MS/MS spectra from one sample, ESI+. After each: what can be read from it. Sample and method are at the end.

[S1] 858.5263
#1 120.970 [10.4]
#2 184.074 [12.4]
#3 192.082 [8.3]
#4 207.998 [100.0] C3H8NNaO6P+
#5 245.957 [8.9]
#6 267.999 [8.1]
#7 270.017 [8.5]
#8 284.000 [13.1]
#9 297.969 [7.7]
#10 305.982 [30.4]
#11 505.332 [7.9]
#12 578.522 [7.3]
#13 652.523 [7.3]
#14 673.514 [30.8]
#15 674.530 [13.9]
#16 691.497 [7.7]
#17 771.507 [10.3]
#18 772.485 [8.1]
#19 854.495 [8.1]
#20 856.456 [15.1]
#21 856.574 [12.2]
#22 858.529 [78.9] C46H78NNaO10P+ precursor
Call: A weak lead: PS 40:6, C46H78NO10P, [M+Na]+. A better scan would help confirm this. RT 10.9 min.

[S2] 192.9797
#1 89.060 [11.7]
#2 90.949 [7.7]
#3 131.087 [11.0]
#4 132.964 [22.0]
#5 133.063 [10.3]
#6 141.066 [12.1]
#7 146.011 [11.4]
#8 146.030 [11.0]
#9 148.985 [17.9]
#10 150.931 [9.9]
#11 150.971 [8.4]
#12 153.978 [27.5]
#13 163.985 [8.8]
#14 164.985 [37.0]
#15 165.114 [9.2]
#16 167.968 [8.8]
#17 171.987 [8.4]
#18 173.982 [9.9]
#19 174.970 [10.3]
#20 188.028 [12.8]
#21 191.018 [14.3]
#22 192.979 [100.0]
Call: Neutral losses: CO to 164.985. RT 1.8 min.

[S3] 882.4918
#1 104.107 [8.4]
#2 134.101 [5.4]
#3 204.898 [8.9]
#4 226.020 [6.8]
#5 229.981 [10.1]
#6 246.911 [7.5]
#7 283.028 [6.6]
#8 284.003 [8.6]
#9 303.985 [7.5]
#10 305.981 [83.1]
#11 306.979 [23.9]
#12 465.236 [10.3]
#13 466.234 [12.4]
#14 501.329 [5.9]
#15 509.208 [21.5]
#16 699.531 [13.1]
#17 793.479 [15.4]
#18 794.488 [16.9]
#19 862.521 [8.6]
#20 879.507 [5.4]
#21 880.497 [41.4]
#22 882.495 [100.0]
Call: Unassigned. RT 11.1 min.

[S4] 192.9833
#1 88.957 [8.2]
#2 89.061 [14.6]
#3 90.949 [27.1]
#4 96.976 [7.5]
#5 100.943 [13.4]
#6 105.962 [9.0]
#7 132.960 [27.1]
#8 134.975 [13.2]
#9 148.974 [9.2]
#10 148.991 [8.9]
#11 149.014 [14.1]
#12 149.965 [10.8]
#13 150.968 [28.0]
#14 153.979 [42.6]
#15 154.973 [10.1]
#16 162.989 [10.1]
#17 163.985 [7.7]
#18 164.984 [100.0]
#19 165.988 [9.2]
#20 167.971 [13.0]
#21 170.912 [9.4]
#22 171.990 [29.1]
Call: No confident match or formula. RT 15.0 min.

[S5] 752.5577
#1 121.106 [14.6]
#2 133.097 [13.0]
#3 137.099 [13.0]
#4 137.135 [11.3]
#5 147.116 [13.0] C11H15+
#6 169.057 [13.4]
#7 175.110 [11.3]
#8 184.072 [83.8] C5H15NO4P+
#9 203.184 [17.4]
#10 361.276 [42.5]
#11 362.276 [13.4]
#12 368.321 [14.2]
#13 393.307 [22.7]
#14 461.673 [12.5]
#15 521.644 [13.4]
#16 546.204 [12.5]
#17 577.522 [20.6]
#18 599.567 [14.6]
#19 611.534 [11.7]
#20 612.538 [18.2]
#21 640.302 [13.4]
#22 752.551 [100.0] C43H79NO7P+ precursor
Call: Ion formula probably C43H79NO7P+. Likely class: Glycerophospholipids. RT 8.5 min.

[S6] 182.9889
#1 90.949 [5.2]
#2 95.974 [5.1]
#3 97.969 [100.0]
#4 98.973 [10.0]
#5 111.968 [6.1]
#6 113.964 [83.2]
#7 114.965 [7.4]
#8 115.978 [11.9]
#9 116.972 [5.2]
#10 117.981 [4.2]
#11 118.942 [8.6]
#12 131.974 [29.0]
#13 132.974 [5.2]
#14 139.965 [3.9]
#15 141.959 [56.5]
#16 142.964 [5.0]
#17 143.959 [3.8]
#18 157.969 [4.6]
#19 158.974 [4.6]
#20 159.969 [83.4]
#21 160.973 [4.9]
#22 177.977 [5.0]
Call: Reads as inorganic or metal-containing ion. RT 15.0 min.

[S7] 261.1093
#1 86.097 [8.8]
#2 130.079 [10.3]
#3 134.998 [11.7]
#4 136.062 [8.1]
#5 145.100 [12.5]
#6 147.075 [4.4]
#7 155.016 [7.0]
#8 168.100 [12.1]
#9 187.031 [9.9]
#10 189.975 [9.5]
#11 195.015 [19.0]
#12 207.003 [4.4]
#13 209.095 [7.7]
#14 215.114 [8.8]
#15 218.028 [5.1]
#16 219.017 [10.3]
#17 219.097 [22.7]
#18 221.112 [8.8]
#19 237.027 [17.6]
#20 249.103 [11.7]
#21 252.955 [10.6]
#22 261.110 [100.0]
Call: Neutral losses: C2H2O to 219.097. RT 2.2 min.

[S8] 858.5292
#1 161.994 [4.4] C4H5NO4P+
#2 184.073 [4.8]
#3 207.997 [100.0] C3H8NNaO6P+
#4 251.999 [5.1]
#5 283.999 [6.2]
#6 305.979 [21.7]
#7 385.270 [4.8]
#8 478.344 [4.2]
#9 504.353 [4.8]
#10 521.380 [4.4]
#11 651.523 [12.0]
#12 652.533 [10.6]
#13 673.521 [10.5]
#14 674.521 [12.0]
#15 675.513 [6.5]
#16 738.517 [4.3]
#17 771.504 [6.3]
#18 773.487 [4.6]
#19 855.514 [5.5]
#20 856.468 [21.8]
#21 856.588 [4.3]
#22 858.529 [93.7] C46H78NNaO10P+ precursor
Call: A weak lead: PS 40:6, C46H78NO10P, [M+Na]+. A better scan would help confirm this. RT 11.5 min.

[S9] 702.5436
#1 85.105 [12.2]
#2 135.115 [6.7] C10H15+
#3 177.164 [6.9] C13H21+
#4 183.178 [11.2]
#5 184.083 [9.7]
#6 308.293 [16.6] C20H38NO+
#7 309.305 [9.7]
#8 311.260 [10.4]
#9 313.269 [22.3]
#10 339.288 [100.0] C21H39O3+
#11 340.272 [8.7]
#12 340.289 [12.4]
#13 364.259 [25.6] C18H39NO4P+
#14 390.279 [6.9] C20H41NO4P+
#15 393.229 [11.4]
#16 439.227 [8.2]
#17 462.300 [11.9] C23H45NO6P+
#18 507.198 [7.9]
#19 561.526 [21.6] C37H69O3+
#20 562.534 [10.2] C33H73NO3P+
#21 568.902 [8.4]
#22 702.548 [51.6] C39H77NO7P+ precursor
Call: Likely the lipid PE O-34:2 (C39H76NO7P, [M+H]+). RT 9.3 min.

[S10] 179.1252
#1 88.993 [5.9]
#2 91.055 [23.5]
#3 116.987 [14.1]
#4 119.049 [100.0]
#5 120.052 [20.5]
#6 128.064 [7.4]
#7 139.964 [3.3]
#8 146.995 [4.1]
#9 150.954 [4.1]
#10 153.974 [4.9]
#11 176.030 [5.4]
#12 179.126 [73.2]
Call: Ion formula probably C11H16NO+. The selected precursor is its M+1 isotope peak. RT 1.6 min.

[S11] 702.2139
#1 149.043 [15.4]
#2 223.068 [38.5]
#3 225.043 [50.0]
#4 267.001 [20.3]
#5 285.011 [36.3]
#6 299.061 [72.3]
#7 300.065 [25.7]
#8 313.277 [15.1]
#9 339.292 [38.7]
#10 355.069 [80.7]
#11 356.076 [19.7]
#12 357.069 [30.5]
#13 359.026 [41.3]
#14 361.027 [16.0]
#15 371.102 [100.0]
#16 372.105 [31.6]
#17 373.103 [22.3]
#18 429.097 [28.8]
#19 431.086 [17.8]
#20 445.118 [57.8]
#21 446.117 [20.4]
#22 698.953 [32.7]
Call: Reads as siloxane background ion. RT 10.3 min.

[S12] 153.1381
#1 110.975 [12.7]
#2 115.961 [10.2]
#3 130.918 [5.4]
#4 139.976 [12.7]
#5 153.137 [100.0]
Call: Ion formula probably C9H17N2+. RT 6.9 min.

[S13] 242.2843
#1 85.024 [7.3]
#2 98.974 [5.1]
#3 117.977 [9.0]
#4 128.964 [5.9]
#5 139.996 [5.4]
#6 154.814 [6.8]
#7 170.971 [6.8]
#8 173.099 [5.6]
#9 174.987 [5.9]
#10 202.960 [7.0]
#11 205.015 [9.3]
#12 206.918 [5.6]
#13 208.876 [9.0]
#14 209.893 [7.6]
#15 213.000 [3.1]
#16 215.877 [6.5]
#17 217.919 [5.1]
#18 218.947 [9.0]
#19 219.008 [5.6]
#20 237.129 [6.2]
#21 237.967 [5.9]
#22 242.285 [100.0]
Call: Ion formula probably C16H36N+. RT 4.5 min.

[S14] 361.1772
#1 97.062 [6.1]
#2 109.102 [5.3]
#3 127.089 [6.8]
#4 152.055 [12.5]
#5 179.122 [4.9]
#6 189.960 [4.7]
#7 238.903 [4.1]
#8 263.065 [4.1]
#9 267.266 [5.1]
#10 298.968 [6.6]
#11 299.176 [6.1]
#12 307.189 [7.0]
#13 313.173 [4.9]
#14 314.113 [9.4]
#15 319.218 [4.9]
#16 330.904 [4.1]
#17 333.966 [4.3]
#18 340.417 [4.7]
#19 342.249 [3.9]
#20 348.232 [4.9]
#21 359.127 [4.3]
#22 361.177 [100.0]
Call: Neutral losses: CH4S to 313.173. RT 5.4 min.

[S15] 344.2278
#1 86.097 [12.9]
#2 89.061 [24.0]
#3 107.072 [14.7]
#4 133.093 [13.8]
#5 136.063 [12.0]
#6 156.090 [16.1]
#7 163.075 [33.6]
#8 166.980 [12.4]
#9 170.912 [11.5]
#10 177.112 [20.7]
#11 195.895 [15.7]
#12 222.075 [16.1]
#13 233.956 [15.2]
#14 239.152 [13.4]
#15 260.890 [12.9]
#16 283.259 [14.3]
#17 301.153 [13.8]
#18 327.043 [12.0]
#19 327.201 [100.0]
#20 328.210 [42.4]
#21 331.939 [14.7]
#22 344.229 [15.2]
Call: Ion formula probably C14H34NO8+. A better scan would help confirm this. RT 1.9 min.

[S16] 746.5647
#1 79.053 [5.1]
#2 111.118 [12.0]
#3 120.967 [4.9] C2H2O4P+
#4 125.134 [5.4]
#5 145.088 [4.9]
#6 164.009 [5.3] C4H7NO4P+
#7 184.072 [37.6] C5H15NO4P+
#8 200.100 [6.6]
#9 266.254 [6.3]
#10 267.273 [11.1]
#11 331.281 [5.3] C19H39O4+
#12 339.289 [16.7] C21H39O3+
#13 340.288 [4.9]
#14 341.308 [10.2]
#15 446.298 [4.9]
#16 520.471 [5.1] C33H62NO3+
#17 605.551 [100.0] C39H73O4+
#18 606.029 [5.3]
#19 606.556 [34.8]
#20 607.562 [9.7]
#21 652.453 [6.9]
#22 746.571 [24.3] C41H81NO8P+ precursor
Call: Ion formula probably C41H81NO8P+. RT 11.8 min.

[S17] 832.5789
#1 86.099 [3.2]
#2 124.999 [4.3] C2H6O4P+
#3 131.088 [5.8]
#4 133.102 [3.7]
#5 184.074 [100.0]
#6 185.074 [3.2]
#7 264.267 [3.5]
#8 267.272 [3.4]
#9 341.303 [5.9] C21H41O3+
#10 354.299 [5.5] C21H40NO3+
#11 385.283 [3.8]
#12 649.511 [5.1]
#13 651.533 [89.3]
#14 652.537 [27.9]
#15 773.508 [3.3]
#16 774.516 [3.4]
#17 832.586 [19.4] C48H83NO8P+ precursor
Call: Likely the lipid PC 40:7 (C48H82NO8P, [M+H]+). RT 10.2 min.

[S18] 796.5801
#1 87.043 [10.2] C4H7O2+
#2 97.101 [8.1] C7H13+
#3 122.961 [10.6]
#4 135.118 [8.7]
#5 162.956 [9.0]
#6 184.071 [41.3] C5H15NO4P+
#7 203.183 [12.4]
#8 229.190 [10.9]
#9 336.327 [8.7] C22H42NO+
#10 341.308 [18.6]
#11 353.158 [10.6]
#12 383.193 [10.2]
#13 488.706 [9.9]
#14 617.822 [9.9]
#15 653.544 [15.2]
#16 655.442 [9.6]
#17 655.565 [100.0] C43H75O4+
#18 656.569 [47.2]
#19 657.572 [13.4]
#20 793.476 [37.3]
#21 793.533 [15.8]
#22 796.579 [52.8] C45H83NO8P+ precursor
Call: Ion formula probably C45H83NO8P+. RT 10.9 min.

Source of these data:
MS platform: maXis
Run details: run type: blank
Project: CalTech murine model autism study
